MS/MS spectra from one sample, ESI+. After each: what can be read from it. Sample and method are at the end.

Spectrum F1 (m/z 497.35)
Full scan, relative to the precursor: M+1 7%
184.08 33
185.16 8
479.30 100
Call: Ion formula probably C24H51NO7P+. What was isolated is the M+1 isotope of that ion. It comes off at 2584 s. Collision energy 35.

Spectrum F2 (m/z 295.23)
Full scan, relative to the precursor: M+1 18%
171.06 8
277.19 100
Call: Ion formula probably C18H31O3+. This scan alone may not settle the call. It comes off at 2536 s. Collision energy 35.

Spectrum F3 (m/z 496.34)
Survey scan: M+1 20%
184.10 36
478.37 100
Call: Composition C24H51NO7P+; not identified further. This scan alone may not settle the call. It comes off at 2585 s. Collision energy 35.

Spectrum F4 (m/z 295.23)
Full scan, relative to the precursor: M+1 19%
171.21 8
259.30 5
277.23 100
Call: Ion formula probably C18H31O3+. This scan alone may not settle the call. It comes off at 2543 s. Collision energy 35.

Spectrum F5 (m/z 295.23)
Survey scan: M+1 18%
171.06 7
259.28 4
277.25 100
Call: Ion formula probably C18H31O3+. This scan alone may not settle the call. It comes off at 2538 s. Collision energy 35.

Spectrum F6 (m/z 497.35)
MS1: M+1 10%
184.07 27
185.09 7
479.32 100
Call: Ion formula probably C24H51NO7P+. What was isolated is the M+1 isotope of that ion. It comes off at 2580 s. Collision energy 35.

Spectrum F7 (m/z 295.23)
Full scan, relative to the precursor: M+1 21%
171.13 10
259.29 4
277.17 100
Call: Ion formula probably C18H31O3+. This scan alone may not settle the call. It comes off at 2533 s. Collision energy 35.

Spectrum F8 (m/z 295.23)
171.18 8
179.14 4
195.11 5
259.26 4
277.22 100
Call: Ion formula probably C18H31O3+. It comes off at 2529 s. Collision energy 35.

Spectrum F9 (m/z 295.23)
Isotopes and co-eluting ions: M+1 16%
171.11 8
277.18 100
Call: Ion formula probably C18H31O3+. This scan alone may not settle the call. It comes off at 2540 s. Collision energy 35.

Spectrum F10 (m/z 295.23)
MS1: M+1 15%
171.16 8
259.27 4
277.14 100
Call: Ion formula probably C18H31O3+. This scan alone may not settle the call. It comes off at 2530 s. Collision energy 35.

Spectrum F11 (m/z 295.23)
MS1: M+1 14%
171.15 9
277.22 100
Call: Ion formula probably C18H31O3+. This scan alone may not settle the call. It comes off at 2532 s. Collision energy 35.

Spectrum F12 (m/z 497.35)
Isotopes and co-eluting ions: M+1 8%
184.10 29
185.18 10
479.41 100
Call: Ion formula probably C24H51NO7P+. What was isolated is the M+1 isotope of that ion. It comes off at 2575 s. Collision energy 35.

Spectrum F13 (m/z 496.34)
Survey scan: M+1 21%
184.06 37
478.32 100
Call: Ion formula probably C24H51NO7P+. This scan alone may not settle the call. It comes off at 2586 s. Collision energy 35.

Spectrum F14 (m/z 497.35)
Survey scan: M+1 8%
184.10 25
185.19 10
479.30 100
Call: Ion formula probably C24H51NO7P+. What was isolated is the M+1 isotope of that ion. It comes off at 2581 s. Collision energy 35.

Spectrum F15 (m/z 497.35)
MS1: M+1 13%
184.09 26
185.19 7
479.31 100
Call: Ion formula probably C24H51NO7P+. What was isolated is the M+1 isotope of that ion. It comes off at 2585 s. Collision energy 35.

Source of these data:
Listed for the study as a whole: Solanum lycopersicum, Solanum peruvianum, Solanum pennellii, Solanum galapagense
Acquired on: LTQ-FT (Thermo Fisher Scientific)
Run details: tissue: fruit; cultivar: LA1777; organism: Solanum habrochaites
Study: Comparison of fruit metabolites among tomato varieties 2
